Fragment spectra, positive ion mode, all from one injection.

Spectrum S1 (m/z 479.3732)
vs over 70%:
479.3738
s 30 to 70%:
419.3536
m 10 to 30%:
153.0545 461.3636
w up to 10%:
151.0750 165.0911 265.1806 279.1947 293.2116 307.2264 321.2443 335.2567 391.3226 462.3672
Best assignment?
Likely formula C29H50O5 ([M+H]+, ion C29H51O5+). RT 4.1 min.
Peak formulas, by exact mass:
  151.0750: C9H11O2+
  153.0545: C8H9O3+
  165.0911: C10H13O2+
  265.1806: C16H25O3+
  279.1947: C17H27O3+
  293.2116: C18H29O3+ (loss of C11H22O2)
  307.2264: C19H31O3+ (loss of C10H20O2)
  321.2443: C20H33O3+ (loss of C9H18O2)
  335.2567: C21H35O3+ (loss of C8H16O2)
  391.3226: C25H43O3+ (loss of C4H8O2)
  419.3536: C27H47O3+ (loss of C2H4O2)
  461.3636: C29H49O4+ (loss of H2O)
  479.3738: C29H51O5+ precursor

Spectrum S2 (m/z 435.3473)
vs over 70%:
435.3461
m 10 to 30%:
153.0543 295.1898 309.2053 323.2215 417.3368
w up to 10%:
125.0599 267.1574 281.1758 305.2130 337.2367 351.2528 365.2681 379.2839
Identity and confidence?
Tentative composition C27H47O4+. RT 4.5 min.
Peak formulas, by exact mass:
  125.0599: C7H9O2+
  153.0543: C8H9O3+
  281.1758: C16H25O4+ (loss of C11H22)
  295.1898: C17H27O4+ (loss of C10H20)
  305.2130: C19H29O3+ (loss of C8H18O)
  309.2053: C18H29O4+ (loss of C9H18)
  323.2215: C19H31O4+ (loss of C8H16)
  337.2367: C20H33O4+ (loss of C7H14)
  351.2528: C21H35O4+ (loss of C6H12)
  365.2681: C22H37O4+ (loss of C5H10)
  379.2839: C23H39O4+ (loss of C4H8)
  417.3368: C27H45O3+ (loss of H2O)
  435.3461: C27H47O4+ precursor

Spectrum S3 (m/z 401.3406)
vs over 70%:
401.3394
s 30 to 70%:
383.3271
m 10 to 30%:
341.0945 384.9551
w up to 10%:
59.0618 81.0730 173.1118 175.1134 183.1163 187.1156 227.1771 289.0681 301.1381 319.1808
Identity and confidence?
Tentative composition C27H45O2+. RT 4.2 min.

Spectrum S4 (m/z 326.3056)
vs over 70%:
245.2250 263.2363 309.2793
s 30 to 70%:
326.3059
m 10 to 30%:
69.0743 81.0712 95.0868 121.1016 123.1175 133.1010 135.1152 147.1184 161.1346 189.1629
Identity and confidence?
Likely formula C20H36O2 ([M+NH4]+, ion C20H40NO2+). Class: Fatty Acyls. RT 4.6 min.
Peak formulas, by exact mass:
  121.1016: C9H13+
  123.1175: C9H15+
  133.1010: C10H13+ (loss of C10H27NO2)
  263.2363: C18H31O+ (loss of C2H9NO)
  309.2793: C20H37O2+ (loss of NH3)
  326.3059: C20H40NO2+ precursor

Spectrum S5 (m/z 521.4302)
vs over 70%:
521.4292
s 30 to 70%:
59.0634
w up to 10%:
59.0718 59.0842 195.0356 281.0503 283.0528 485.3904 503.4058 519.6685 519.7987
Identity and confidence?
Tentative composition C31H57N2O4+. This ion alone may not settle the call. RT 4.9 min.

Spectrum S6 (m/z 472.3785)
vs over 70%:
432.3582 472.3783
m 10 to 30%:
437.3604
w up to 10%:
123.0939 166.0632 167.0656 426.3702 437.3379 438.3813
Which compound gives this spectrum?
Formula candidates: C30H50NO3+ (score 0.67, explains 46%). If right, neutral C30H49NO3, [M+H]+. RT 5.0 min.

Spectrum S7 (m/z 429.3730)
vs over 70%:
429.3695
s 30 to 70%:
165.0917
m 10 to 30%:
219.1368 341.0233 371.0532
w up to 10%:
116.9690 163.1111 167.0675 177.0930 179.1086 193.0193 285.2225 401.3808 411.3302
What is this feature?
Precursor loses CO to 401.3808. RT 4.6 min.

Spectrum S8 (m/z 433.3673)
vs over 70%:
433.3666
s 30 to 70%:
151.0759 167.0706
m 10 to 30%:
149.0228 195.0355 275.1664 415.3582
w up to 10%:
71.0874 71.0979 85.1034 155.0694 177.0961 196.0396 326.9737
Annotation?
Tentative composition C28H49O3+. Class: Prenol lipids. RT 5.0 min.
Peak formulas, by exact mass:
  151.0759: C9H11O2+
  155.0694: C8H11O3+
  167.0706: C9H11O3+
  415.3582: C28H47O2+ (loss of H2O)
  433.3666: C28H49O3+ precursor
Chance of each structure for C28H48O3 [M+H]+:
  Cc1c(C)c2c(c(O)c1O)CCC(C)(CCCC(C)CCCC(C)CCCC(C)C)O2 17%
  COc1cc2c(c(C)c1O)OC(C)(CCCC(C)CCCC(C)CCCC(C)C)CC2 12%
  CC1=C(C)C2(O)OC(C)(CCCC(C)CCCC(C)CCCC(C)C)CCC2=CC1=O 7%
  Cc1cc(O)c(CO)c2c1OC(C)(CCCC(C)CCCC(C)CCCC(C)C)CC2 4%
  none of these 60%

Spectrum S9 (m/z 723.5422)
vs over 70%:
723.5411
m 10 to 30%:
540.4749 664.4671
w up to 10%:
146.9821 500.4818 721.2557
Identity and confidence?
Tentatively the lipid SM 34:2;O2 (C39H77N2O6P, [M+Na]+). RT 5.2 min.
Peak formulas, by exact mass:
  664.4671: C36H68NNaO6P+ (loss of C3H9N)
  723.5411: C39H77N2NaO6P+ precursor

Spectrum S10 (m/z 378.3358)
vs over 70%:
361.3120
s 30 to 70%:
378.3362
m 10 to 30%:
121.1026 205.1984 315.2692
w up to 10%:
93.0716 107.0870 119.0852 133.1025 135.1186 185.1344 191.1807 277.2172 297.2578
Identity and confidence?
Formula candidates: C24H44NO2+ (score 0.79, explains 50%). Assuming C24H44NO2+: main product ions: 361.3120 C24H41O2+, 315.2692 C22H35O+, 297.2578 C22H33+, 277.2172 C18H29O2+, 191.1807 C14H23+, 119.0852 C9H11+. Precursor loses NH3 to 361.3120. RT 5.2 min.

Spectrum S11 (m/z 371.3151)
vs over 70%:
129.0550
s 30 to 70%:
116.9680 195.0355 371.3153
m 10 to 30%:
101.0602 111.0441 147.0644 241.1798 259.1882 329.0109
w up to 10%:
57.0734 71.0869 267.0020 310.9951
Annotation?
[M+H]+ of C22H42O4, probably Di(2-ethylhexyl) adipate, CCCCC(CC)COC(=O)CCCCC(=O)OCC(CC)CCCC. Class: Fatty Acyls. RT 4.2 min.
Peak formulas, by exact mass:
  101.0602: C5H9O2+
  111.0441: C6H7O2+
  129.0550: C6H9O3+
  147.0644: C6H11O4+
  241.1798: C14H25O3+ (loss of C8H18O)
  371.3153: C22H43O4+ precursor
Chance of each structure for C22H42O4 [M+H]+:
  Di(2-ethylhexyl) adipate, CCCCC(CC)COC(=O)CCCCC(=O)OCC(CC)CCCC 74%
  Dioctyl adipate, CCCCCCCCOC(=O)CCCCC(=O)OCCCCCCCC 5%
  none of these 21%

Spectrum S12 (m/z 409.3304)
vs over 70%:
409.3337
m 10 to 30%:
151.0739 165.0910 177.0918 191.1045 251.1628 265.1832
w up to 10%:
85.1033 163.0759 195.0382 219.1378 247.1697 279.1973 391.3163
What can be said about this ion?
Tentative composition C25H45O4+. RT 4.7 min.

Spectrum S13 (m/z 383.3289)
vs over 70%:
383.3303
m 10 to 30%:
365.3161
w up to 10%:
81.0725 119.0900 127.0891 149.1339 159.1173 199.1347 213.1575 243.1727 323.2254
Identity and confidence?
Tentative composition C27H43O+. This scan alone may not settle the call. RT 4.2 min.

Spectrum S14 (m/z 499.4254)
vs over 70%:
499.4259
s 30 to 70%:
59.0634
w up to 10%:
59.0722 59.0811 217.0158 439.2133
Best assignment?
Composition C32H55N2O2+; not identified further. This ion alone may not settle the call. RT 4.3 min.

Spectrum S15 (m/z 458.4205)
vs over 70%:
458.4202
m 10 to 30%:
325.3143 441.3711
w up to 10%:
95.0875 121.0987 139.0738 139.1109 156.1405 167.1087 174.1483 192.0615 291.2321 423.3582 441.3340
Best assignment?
Tentative composition C27H56NO4+. RT 4.9 min.

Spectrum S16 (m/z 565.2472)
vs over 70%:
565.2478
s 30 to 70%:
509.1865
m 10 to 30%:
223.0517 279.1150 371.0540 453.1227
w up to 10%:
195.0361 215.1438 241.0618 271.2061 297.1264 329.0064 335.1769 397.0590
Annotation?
Tentative composition C29H43O7P2+. RT 4.7 min.
Peak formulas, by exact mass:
  215.1438: C15H19O+
  223.0517: C11H12O3P+
  271.2061: C19H27O+
  279.1150: C15H20O3P+
  397.0590: C17H19O7P2+ (loss of C12H24)
  453.1227: C21H27O7P2+ (loss of C8H16)
  509.1865: C25H35O7P2+ (loss of C4H8)
  565.2478: C29H43O7P2+ precursor

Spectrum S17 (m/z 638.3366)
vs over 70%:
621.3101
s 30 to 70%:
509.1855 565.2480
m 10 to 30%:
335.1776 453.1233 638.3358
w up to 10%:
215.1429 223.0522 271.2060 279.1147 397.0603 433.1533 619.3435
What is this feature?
Tentative composition C33H54NO7P2+. RT 4.7 min.
Peak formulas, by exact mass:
  223.0522: C11H12O3P+
  271.2060: C19H27O+
  279.1147: C15H20O3P+
  335.1776: C19H28O3P+
  453.1233: C21H27O7P2+ (loss of C12H27N)
  509.1855: C25H35O7P2+ (loss of C8H19N)
  565.2480: C29H43O7P2+ (loss of C4H11N)
  621.3101: C33H51O7P2+ (loss of NH3)
  638.3358: C33H54NO7P2+ precursor
Chance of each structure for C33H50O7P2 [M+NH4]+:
  CC(C)(C)c1ccc(OP2OCC3(CO2)COP(=O)(Oc2ccc(C(C)(C)C)cc2C(C)(C)C)OC3)c(C(C)(C)C)c1 39%
  none of these 61%

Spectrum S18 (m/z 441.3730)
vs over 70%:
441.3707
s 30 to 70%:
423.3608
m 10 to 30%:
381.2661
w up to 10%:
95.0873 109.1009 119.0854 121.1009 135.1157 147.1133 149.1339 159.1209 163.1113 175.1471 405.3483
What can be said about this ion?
Composition C30H49O2+; not identified further. This scan alone may not settle the call. RT 4.3 min.
Peak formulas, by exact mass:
  109.1009: C8H13+
  119.0854: C9H11+
  121.1009: C9H13+
  163.1113: C11H15O+
  423.3608: C30H47O+ (loss of H2O)
  441.3707: C30H49O2+ precursor
Chance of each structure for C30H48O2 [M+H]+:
  C=C(C)C1CCC2(C)C(=O)CC3(C)C(CCC4C5(C)CCC(O)C(C)(C)C5CCC43C)C12 4%
  CC(C)=CC(=O)CC(C)C1CCC2(C)C3CCC4C(C)(CCC(O)C4(C)C)C3=CCC12C 3%
  C=C(C)C1CCC2(C)CCC3(C)C(CCC4C5(C)CC(O)C(=O)C(C)(C)C5CCC43C)C12 3%
  none of these 90%

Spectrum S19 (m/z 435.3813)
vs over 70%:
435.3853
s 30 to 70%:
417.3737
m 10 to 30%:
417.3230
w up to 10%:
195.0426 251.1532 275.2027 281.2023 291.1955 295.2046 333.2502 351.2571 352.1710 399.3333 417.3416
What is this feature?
Tentative composition C28H51O3+. RT 4.2 min.

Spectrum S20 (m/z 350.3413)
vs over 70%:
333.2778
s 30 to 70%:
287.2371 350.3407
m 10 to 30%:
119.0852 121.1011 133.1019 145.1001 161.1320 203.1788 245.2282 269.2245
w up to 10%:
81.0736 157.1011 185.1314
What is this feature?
Low-mass fragments fit 133.1019 C10H13+, 121.1011 C9H13+, 119.0852 C9H11+. RT 4.4 min.

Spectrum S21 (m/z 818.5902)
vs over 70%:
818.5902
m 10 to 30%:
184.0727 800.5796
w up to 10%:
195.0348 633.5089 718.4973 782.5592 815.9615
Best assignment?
Tentative composition C44H85NO10P+. This scan alone may not settle the call. RT 4.3 min.
Peak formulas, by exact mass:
  184.0727: C5H15NO4P+
  633.5089: C39H69O6+ (loss of C5H16NO4P)
  800.5796: C44H83NO9P+ (loss of H2O)
  818.5902: C44H85NO10P+ precursor

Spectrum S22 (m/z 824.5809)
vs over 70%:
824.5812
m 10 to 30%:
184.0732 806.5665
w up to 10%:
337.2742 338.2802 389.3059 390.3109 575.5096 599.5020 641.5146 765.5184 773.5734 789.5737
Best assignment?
Likely formula C46H82NO9P ([M+H]+, ion C46H83NO9P+). Class: Glycerophospholipids. This scan alone may not settle the call. RT 5.2 min.
Peak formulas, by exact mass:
  184.0732: C5H15NO4P+
  337.2742: C21H37O3+
  338.2802: C17H41NO3P+
  389.3059: C25H41O3+
  599.5020: C39H67O4+
  806.5665: C46H81NO8P+ (loss of H2O)
  824.5812: C46H83NO9P+ precursor

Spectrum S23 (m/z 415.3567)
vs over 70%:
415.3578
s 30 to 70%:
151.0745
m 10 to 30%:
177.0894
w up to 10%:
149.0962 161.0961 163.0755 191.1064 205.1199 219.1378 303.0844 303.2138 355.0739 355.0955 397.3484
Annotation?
Composition C28H47O2+; not identified further. RT 4.9 min.

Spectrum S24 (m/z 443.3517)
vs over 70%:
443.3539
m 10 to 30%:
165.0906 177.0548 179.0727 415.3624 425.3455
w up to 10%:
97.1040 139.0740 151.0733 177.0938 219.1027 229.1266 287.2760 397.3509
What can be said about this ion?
Tentative composition C29H47O3+. This scan alone may not settle the call. RT 4.4 min.

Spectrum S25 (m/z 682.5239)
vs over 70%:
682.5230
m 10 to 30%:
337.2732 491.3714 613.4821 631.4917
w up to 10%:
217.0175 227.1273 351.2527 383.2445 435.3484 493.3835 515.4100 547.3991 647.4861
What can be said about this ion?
Precursor loses H2O + NH3 to 647.4861. RT 4.6 min.

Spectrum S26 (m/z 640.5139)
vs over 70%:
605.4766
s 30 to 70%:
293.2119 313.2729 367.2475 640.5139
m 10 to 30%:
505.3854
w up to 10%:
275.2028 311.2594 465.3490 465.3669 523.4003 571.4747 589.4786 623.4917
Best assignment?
Likely formula C37H66O7 ([M+NH4]+, ion C37H70NO7+). RT 5.2 min.
Peak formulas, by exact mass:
  293.2119: C18H29O3+
  311.2594: C19H35O3+
  313.2729: C19H37O3+
  367.2475: C21H35O5+
  523.4003: C31H55O6+ (loss of C6H15NO)
  605.4766: C37H65O6+ (loss of H2O + NH3)
  623.4917: C37H67O7+ (loss of NH3)
  640.5139: C37H70NO7+ precursor

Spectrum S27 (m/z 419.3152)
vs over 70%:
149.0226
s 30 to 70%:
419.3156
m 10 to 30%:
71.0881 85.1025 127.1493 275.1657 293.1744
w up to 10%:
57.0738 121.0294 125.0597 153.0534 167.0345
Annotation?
[M+H]+ of C26H42O4; probably Diisononyl phthalate, CC(C)CCCCCCOC(=O)c1ccccc1C(=O)OCCCCCCC(C)C or a near isomer. Class: Benzene and substituted derivatives. RT 4.8 min.
Peak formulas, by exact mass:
  127.1493: C9H19+
  149.0226: C8H5O3+
  167.0345: C8H7O4+
  275.1657: C17H23O3+ (loss of C9H20O)
  293.1744: C17H25O4+ (loss of C9H18)
  419.3156: C26H43O4+ precursor
Chance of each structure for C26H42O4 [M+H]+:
  Diisononyl phthalate, CC(C)CCCCCCOC(=O)c1ccccc1C(=O)OCCCCCCC(C)C 76%
  Bis(3,5,5-trimethylhexyl) phthalate, CC(CCOC(=O)c1ccccc1C(=O)OCCC(C)CC(C)(C)C)CC(C)(C)C 8%
  none of these 16%

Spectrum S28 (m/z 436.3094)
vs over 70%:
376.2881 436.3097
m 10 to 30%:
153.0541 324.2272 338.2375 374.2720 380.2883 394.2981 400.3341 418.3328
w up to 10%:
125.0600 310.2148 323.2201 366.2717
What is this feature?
Precursor loses HCl to 400.3341, C2H2O to 394.2981, C2H4O2 to 376.2881. RT 4.5 min.

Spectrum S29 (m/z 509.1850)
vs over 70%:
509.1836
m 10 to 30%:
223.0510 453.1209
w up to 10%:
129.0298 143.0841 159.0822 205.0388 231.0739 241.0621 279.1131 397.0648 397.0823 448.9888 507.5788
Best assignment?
Likely metal adduct ion. RT 4.7 min.

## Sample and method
Species: Rattus norvegicus
This injection: material: mammary gland fat pad; method: QTOF positive mode
Dataset: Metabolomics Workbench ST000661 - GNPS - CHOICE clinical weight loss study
